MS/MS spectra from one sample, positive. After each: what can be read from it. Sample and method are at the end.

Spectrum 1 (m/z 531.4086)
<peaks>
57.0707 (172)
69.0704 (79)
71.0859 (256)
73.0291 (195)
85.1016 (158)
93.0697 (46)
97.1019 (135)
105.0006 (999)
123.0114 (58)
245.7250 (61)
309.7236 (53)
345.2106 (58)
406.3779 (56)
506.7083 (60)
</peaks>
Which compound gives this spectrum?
Likely CCCCCCCCCCCCOC(=O)CCSCCC(=O)OCCCCCCC(O)CCCCC or a close isomer (C30H58O5S, [M+H]+). (p = 0.85). RT 9.7 min.
Annotated peaks: m/z 345.2106 C18H33O4S+ (C12H26O lost); m/z 123.0114 C3H7O3S+; m/z 105.0006 C3H5O2S+; m/z 97.1019 C7H13+; m/z 93.0697 C7H9+; m/z 85.1016 C6H13+; m/z 73.0291 C3H5O2+; m/z 71.0859 C5H11+; m/z 69.0704 C5H9+; m/z 57.0707 C4H9+
Chance of each structure for C30H58O5S [M+H]+: Didodecyl 3,3'-sulphinylbispropionate, CCCCCCCCCCCCOC(=O)CC[S+]([O-])CCC(=O)OCCCCCCCCCCCC 0.30; CCCCCCCCCCCCOC(=O)CCSCCC(=O)OCCCCCCC(O)CCCCC 0.05; CCCCCCCCCCCCOC(=O)CCSCC(O)C(=O)OCCCCCCCCCCCC 0.04; CC(C)CCCCCCCCCOC(=O)CC[S+]([O-])CCC(=O)OCCCCCCCCCC(C)C (in silico) 0.03; CCCCCCCCCCCCOC(=O)CCSCCC(=O)OCCCCCCCCCCCCO (in silico) 0.03; something else 0.55

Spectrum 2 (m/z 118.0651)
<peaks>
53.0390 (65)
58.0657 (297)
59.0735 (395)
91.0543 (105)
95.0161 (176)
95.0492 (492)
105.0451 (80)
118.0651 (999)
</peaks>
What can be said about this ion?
Ion formula C8H8N+; adduct and structure open. RT 9.7 min.

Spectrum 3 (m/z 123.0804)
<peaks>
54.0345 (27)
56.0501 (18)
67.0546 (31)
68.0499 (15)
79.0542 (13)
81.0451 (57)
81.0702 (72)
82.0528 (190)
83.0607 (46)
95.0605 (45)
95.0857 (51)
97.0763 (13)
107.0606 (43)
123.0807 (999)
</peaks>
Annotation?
Ion formula C8H11O+; adduct and structure open. RT 9.8 min.

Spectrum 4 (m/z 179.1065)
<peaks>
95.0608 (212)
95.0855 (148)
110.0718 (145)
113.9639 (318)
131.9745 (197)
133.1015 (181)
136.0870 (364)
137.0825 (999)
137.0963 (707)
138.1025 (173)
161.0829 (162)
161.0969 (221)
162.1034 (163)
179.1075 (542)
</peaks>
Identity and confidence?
Likely formula C11H14O2 ([M+H]+, ion C11H15O2+). RT 9.8 min.

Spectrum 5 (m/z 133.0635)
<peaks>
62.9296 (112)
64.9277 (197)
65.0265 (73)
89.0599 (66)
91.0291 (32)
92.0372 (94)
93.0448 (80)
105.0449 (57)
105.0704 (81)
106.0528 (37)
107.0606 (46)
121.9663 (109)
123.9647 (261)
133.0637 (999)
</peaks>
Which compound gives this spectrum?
Neutral losses: HCN to 106.0528. Low-mass fragments fit 105.0704 C8H9+, 105.0449 C6H5N2+, 93.0448 C5H5N2+, 91.0291 C5H3N2+. No confident formula. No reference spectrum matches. RT 9.8 min.

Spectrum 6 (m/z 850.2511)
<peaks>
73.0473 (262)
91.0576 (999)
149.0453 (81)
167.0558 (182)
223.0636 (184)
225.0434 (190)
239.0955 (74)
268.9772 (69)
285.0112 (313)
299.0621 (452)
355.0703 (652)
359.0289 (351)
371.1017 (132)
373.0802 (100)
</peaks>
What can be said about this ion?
Reads as siloxane background ion. (p = 0.95). RT 9.8 min.

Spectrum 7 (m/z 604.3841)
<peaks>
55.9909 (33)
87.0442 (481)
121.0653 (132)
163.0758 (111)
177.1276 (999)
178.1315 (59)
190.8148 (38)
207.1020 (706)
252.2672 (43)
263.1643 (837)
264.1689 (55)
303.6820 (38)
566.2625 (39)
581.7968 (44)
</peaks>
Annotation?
[M+NH4]+ of C34H50O8, probably Cc1cc(CCC(=O)OCCOCCOCCOC(=O)CCc2cc(C)c(O)c(C(C)(C)C)c2)cc(C(C)(C)C)c1O. Class: Benzene and substituted derivatives. (p = 0.72). RT 9.9 min.
Annotated peaks: m/z 263.1643 C16H23O3+ (piece *CCOC(=O)CCc1cc(C)c(O)c(C(C)(C)C)c1); m/z 207.1020 C12H15O3+; m/z 177.1276 C12H17O+ (piece *Cc1cc(C)c(O)c(C(C)(C)C)c1); m/z 163.0758 C10H11O2+; m/z 121.0653 C8H9O+; m/z 87.0442 C4H7O2+
Chance of each structure for C34H50O8 [M+NH4]+: Cc1cc(CCC(=O)OCCOCCOCCOC(=O)CCc2cc(C)c(O)c(C(C)(C)C)c2)cc(C(C)(C)C)c1O 0.72; something else 0.28

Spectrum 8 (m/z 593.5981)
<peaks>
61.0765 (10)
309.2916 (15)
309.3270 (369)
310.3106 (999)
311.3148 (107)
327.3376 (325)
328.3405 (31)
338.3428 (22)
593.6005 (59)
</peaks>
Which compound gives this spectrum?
Likely CCCCCCCCCCCCCCCCCC(=O)NCCNC(=O)CCCCCCCCCCCCCCCCC or a close isomer (C38H76N2O2, [M+H]+). (p = 0.75). RT 9.9 min.
Annotated peaks: m/z 593.6005 C38H77N2O2+ precursor; m/z 327.3376 C20H43N2O+; m/z 310.3106 C20H40NO+; m/z 309.3270 C20H41N2+
Chance of each structure for C38H76N2O2 [M+H]+: CCCCCCCCCCCCCCCCCC(=O)NCCNC(=O)CCCCCCCCCCCCCCCCC 0.75; something else 0.25

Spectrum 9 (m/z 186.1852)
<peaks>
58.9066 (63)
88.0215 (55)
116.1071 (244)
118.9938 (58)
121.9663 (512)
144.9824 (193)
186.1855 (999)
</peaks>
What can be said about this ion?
Ion formula probably C11H24NO+. This spectrum alone may not be enough to confirm it. RT 10.0 min.

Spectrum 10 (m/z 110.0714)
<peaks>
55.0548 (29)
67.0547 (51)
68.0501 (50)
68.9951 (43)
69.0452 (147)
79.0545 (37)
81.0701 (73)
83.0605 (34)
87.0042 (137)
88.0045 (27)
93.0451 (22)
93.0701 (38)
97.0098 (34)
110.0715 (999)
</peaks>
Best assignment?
Ion formula C5H8N3+; adduct and structure open. RT 10.0 min.

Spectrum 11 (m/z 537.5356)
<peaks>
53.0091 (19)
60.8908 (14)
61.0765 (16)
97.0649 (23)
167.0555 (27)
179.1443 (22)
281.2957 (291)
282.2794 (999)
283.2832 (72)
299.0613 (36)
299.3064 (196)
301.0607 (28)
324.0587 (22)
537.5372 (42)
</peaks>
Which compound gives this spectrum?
Tentatively N-[2-(hexadecanoylamino)ethyl]hexadecanamide, CCCCCCCCCCCCCCCC(=O)NCCNC(=O)CCCCCCCCCCCCCCC or a related isomer (C34H68N2O2, [M+H]+). (p = 0.64). RT 10.0 min.
Annotated peaks: m/z 537.5372 C34H69N2O2+ precursor; m/z 299.3064 C18H39N2O+; m/z 282.2794 C18H36NO+; m/z 281.2957 C18H37N2+
Chance of each structure for C34H68N2O2 [M+H]+: N-[2-(hexadecanoylamino)ethyl]hexadecanamide, CCCCCCCCCCCCCCCC(=O)NCCNC(=O)CCCCCCCCCCCCCCC 0.64; 2-hexyl-N-[2-(2-hexyldecanoylamino)ethyl]decanamide, CCCCCCCCC(CCCCCC)C(=O)NCCNC(=O)C(CCCCCC)CCCCCCCC 0.04; something else 0.32

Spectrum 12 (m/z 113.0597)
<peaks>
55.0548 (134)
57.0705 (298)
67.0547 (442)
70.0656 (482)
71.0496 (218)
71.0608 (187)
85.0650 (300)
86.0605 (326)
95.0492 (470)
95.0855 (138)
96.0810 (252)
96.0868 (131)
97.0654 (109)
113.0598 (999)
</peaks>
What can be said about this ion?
Neutral losses: H2O to 95.0492, CO to 85.0650, C2H2O to 71.0496, CH2O2 to 67.0547. Low-mass fragments fit 97.0654 C6H9O+, 95.0492 C6H7O+, 85.0650 C5H9O+, 71.0608 C3H7N2+, 71.0496 C4H7O+, 67.0547 C5H7+, 57.0705 C4H9+, 55.0548 C4H7+. No confident formula. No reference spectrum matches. RT 10.0 min.

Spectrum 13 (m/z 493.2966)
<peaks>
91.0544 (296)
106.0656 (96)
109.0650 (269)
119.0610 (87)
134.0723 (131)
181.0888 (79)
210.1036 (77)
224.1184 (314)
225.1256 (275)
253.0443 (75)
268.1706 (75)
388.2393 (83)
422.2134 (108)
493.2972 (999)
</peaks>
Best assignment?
Ion formula probably C32H37N4O+. (p = 0.83). RT 10.1 min.
Annotated peaks: m/z 493.2972 C32H37N4O+ precursor; m/z 388.2393 C25H30N3O+ (C7H7N lost); m/z 268.1706 C18H22NO+; m/z 225.1256 C14H15N3+•; m/z 224.1184 C14H14N3+; m/z 210.1036 C13H12N3+; m/z 181.0888 C13H11N+•; m/z 134.0723 C7H8N3+; m/z 119.0610 C7H7N2+; m/z 109.0650 C7H9O+; m/z 106.0656 C7H8N+; m/z 91.0544 C7H7+
Chance of each structure for C32H36N4O [M+H]+: Cc1ccccc1N=Nc1ccc(N=Nc2c(O)cc(CCCCCC(C)C)c3ccccc23)c(C)c1 0.32; something else 0.68

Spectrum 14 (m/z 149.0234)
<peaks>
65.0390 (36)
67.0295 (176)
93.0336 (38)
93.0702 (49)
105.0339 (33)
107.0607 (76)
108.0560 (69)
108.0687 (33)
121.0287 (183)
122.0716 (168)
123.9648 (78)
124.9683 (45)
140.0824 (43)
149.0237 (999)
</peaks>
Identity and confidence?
Ion formula probably C8H5O3+. RT 10.1 min.

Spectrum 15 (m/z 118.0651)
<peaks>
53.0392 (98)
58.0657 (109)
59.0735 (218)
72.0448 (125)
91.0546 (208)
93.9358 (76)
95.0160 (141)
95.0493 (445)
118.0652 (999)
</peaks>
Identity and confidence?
Ion formula C8H8N+; adduct and structure open. RT 10.2 min.

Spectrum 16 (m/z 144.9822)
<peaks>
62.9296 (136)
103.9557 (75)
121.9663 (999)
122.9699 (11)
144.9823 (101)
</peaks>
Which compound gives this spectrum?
Reads as inorganic or metal-containing ion. (p = 0.80). RT 10.2 min.

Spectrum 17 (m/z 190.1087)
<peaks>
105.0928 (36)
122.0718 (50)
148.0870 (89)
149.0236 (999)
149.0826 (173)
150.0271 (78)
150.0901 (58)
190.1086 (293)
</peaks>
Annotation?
Ion formula probably C9H12N5+. This spectrum alone may not be enough to confirm it. Some main peaks are unassigned, so the spectrum may be mixed. RT 10.2 min.

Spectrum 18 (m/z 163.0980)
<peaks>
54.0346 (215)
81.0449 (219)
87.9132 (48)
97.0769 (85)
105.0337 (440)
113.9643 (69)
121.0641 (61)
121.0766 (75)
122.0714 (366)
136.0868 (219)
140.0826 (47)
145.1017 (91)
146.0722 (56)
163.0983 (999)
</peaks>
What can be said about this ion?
Ion formula C8H11N4+; adduct and structure open. This scan alone may not settle the call. (p = 0.98). RT 10.2 min.
Annotated peaks: m/z 163.0983 C8H11N4+ precursor; m/z 146.0722 C8H8N3+ (NH3 lost); m/z 136.0868 C7H10N3+ (HCN lost); m/z 122.0714 C6H8N3+ (C2H3N lost); m/z 121.0766 C7H9N2+ (CH2N2 lost); m/z 121.0641 C6H7N3+•; m/z 97.0769 C5H9N2+ (C3H2N2 lost); m/z 81.0449 C4H5N2+ (C4H6N2 lost); m/z 54.0346 C3H4N+ (C5H7N3 lost)

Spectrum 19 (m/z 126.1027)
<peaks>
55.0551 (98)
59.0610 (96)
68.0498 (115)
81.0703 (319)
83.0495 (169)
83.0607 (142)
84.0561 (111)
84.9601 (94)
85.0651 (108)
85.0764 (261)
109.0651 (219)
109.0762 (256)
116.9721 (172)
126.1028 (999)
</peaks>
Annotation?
Ion formula C6H12N3+; adduct and structure open. RT 10.3 min.

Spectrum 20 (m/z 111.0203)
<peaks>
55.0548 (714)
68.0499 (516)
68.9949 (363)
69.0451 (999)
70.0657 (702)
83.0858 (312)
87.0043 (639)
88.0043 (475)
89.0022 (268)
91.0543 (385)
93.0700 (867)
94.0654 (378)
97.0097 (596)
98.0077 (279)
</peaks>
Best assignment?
No confident formula. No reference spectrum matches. RT 10.3 min.

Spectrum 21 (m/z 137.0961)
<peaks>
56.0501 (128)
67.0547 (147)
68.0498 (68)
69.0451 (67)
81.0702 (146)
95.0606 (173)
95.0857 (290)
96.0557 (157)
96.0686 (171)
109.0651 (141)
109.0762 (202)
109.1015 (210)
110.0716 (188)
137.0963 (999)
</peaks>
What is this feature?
Ion formula C9H13O+; adduct and structure open. RT 10.3 min.

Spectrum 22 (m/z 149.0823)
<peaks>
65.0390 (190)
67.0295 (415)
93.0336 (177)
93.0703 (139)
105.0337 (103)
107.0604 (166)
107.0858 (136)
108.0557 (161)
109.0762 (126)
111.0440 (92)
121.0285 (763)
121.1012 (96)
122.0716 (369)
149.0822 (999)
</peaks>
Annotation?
Likely formula C7H8N4 ([M+H]+, ion C7H9N4+). RT 10.4 min.

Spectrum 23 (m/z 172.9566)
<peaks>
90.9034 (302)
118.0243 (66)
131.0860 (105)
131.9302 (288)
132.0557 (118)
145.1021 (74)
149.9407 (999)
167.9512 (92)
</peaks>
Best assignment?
Reads as inorganic or metal-containing ion. (p = 0.80). RT 10.4 min.

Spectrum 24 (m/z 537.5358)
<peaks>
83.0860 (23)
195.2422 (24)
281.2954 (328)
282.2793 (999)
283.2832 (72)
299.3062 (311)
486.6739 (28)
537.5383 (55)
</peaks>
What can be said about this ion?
Tentatively N-[2-(hexadecanoylamino)ethyl]hexadecanamide, CCCCCCCCCCCCCCCC(=O)NCCNC(=O)CCCCCCCCCCCCCCC or a related isomer (C34H68N2O2, [M+H]+). Class: Fatty Acyls. (p = 0.68). RT 10.5 min.
Annotated peaks: m/z 537.5383 C34H69N2O2+ precursor; m/z 299.3062 C18H39N2O+; m/z 282.2793 C18H36NO+; m/z 281.2954 C18H37N2+
Chance of each structure for C34H68N2O2 [M+H]+: N-[2-(hexadecanoylamino)ethyl]hexadecanamide, CCCCCCCCCCCCCCCC(=O)NCCNC(=O)CCCCCCCCCCCCCCC 0.68; something else 0.32

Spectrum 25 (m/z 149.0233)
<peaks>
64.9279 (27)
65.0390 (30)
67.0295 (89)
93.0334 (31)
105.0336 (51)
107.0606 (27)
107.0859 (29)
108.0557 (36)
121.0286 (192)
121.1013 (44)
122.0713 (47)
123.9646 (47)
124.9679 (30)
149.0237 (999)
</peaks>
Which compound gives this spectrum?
Ion formula C8H5O3+; adduct and structure open. RT 10.6 min.

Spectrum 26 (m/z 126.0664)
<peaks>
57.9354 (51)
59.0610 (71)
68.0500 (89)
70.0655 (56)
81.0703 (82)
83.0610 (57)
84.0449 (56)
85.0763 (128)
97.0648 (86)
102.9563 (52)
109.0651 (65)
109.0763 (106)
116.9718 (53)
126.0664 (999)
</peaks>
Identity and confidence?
Likely formula C5H7N3O ([M+H]+, ion C5H8N3O+). RT 10.6 min.

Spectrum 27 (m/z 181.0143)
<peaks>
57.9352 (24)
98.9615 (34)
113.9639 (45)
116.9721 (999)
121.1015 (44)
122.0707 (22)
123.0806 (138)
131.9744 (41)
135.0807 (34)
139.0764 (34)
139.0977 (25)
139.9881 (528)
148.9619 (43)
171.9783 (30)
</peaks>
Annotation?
Reads as inorganic or metal-containing ion. (p = 0.80). RT 10.7 min.

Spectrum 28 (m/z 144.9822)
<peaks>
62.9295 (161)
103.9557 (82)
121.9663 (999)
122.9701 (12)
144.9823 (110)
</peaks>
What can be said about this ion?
Reads as inorganic or metal-containing ion. (p = 0.80). RT 10.7 min.

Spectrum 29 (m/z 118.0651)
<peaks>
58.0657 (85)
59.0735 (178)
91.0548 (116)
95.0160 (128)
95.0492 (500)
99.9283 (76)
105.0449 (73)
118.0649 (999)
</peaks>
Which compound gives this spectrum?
Ion formula C8H8N+; adduct and structure open. RT 10.7 min.

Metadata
Instrument: Q Exactive
Study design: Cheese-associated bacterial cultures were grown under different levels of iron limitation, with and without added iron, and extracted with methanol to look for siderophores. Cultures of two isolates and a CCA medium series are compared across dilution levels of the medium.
This injection: run type: medium control
Study: Cheese culture extracts 20190516
